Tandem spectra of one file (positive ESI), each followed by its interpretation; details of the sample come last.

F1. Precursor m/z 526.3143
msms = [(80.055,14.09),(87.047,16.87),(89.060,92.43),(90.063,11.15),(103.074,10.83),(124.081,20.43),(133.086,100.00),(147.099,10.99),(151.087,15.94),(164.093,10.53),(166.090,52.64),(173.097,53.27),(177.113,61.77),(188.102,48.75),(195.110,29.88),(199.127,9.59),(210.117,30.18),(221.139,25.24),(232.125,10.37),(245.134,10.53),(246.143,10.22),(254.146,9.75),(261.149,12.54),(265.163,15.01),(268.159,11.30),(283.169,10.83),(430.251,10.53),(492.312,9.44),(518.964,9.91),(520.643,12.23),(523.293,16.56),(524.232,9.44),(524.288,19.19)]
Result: Low-mass fragments fit 151.087 C8H11N2O+, 89.060 C4H9O2+. Observed at 220 s.

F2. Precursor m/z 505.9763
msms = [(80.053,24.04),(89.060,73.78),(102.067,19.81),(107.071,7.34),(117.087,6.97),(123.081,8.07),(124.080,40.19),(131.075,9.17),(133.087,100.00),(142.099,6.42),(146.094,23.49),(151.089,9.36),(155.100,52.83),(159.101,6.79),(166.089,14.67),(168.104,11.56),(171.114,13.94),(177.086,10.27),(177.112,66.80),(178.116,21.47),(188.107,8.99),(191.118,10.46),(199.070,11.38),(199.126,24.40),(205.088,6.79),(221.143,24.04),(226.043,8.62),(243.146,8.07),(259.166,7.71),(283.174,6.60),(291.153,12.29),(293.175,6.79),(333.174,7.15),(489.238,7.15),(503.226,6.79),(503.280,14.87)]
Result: Low-mass fragments fit 159.101 C8H15O3+, 123.081 C8H11O+, 107.071 C4H11O3+, 89.060 C4H9O2+. Observed at 220 s.

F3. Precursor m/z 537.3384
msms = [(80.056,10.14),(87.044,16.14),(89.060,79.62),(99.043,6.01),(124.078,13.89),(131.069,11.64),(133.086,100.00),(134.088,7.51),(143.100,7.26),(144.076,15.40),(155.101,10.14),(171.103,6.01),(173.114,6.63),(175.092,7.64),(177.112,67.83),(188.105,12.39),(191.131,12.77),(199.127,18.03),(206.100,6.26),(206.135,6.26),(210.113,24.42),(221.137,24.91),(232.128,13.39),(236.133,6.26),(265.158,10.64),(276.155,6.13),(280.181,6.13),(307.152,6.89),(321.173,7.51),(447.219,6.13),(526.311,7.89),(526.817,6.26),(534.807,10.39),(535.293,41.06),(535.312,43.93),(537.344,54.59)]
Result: Best ion formula, uncertain: C27H54O6PS+. This scan alone may not settle the call. Observed at 222 s.
